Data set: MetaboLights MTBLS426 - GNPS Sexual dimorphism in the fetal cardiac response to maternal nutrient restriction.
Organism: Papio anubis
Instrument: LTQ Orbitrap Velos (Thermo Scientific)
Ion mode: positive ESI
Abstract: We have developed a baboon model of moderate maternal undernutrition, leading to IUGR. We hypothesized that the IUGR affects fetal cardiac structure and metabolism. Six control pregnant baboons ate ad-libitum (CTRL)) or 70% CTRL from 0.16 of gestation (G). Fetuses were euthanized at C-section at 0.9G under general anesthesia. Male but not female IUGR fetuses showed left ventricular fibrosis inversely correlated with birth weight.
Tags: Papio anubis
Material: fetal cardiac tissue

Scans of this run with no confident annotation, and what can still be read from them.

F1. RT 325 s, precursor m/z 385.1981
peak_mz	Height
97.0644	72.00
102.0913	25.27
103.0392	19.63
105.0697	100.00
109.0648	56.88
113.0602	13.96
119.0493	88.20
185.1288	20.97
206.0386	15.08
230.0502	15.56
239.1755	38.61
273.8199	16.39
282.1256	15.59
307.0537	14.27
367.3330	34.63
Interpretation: Tentatively Hydrocortisone, CC12CCC(=O)C=C1CCC1C2C(O)CC2(C)C1CCC2(O)C(=O)CO or a related isomer (C21H30O5, [M+Na]+). This ion alone may not settle the call.
Assigned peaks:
  97.0644 C6H9O+
  103.0392 C4H7O3+
  105.0697 C8H9+
  109.0648 C7H9O+
  113.0602 C6H9O2+
  119.0493 C8H7O+

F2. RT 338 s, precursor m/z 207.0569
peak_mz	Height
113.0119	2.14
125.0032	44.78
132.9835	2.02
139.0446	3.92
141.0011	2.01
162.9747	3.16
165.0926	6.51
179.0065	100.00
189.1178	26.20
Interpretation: The ion is C12H12ClO+. A better scan would help confirm this. Much of the strong signal is not assigned to this ion.

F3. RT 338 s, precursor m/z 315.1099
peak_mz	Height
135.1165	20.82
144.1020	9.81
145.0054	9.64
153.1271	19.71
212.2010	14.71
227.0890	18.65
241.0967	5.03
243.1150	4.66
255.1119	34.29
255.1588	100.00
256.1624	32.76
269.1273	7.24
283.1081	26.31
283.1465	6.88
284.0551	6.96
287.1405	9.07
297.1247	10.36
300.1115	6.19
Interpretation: Low-mass fragments fit 144.1020 C7H14NO2+, 135.1165 C10H15+. No confident formula. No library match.

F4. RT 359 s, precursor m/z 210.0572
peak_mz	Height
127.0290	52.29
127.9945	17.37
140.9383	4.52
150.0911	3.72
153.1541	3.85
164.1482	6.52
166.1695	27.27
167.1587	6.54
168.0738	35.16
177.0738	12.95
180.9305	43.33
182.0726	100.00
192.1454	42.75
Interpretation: Reads as iron adduct ion (FeC9H16NO+). A better scan would help confirm this.

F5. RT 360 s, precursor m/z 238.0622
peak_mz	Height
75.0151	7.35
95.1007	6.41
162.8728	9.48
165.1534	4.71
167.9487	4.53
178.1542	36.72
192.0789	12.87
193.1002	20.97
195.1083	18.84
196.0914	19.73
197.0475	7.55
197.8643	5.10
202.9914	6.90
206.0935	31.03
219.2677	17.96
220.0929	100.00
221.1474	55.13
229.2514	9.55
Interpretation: The ion is C12H13ClNO2+. A better scan would help confirm this. Much of the strong signal is not assigned to this ion.

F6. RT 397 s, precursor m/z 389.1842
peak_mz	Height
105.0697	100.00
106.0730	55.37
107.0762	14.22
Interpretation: Low-mass fragments fit 105.0697 C8H9+. Ranked ion formulas (unconfirmed): C24H25N2O3+ 0.53. If right, neutral C24H24N2O3, [M+H]+. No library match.

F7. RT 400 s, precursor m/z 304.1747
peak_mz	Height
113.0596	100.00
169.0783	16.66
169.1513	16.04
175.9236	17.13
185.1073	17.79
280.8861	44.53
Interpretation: [M+NH4]+ of C14H22O6; best candidate, uncertain: C=C(C)C(=O)OCCOCCOCCOC(=O)C(=C)C.

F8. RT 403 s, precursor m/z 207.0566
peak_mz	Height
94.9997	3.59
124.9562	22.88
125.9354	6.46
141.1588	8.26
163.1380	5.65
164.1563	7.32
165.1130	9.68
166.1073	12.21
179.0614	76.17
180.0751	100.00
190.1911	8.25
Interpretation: The ion is C12H12ClO+. A better scan would help confirm this. Much of the strong signal is not assigned to this ion.
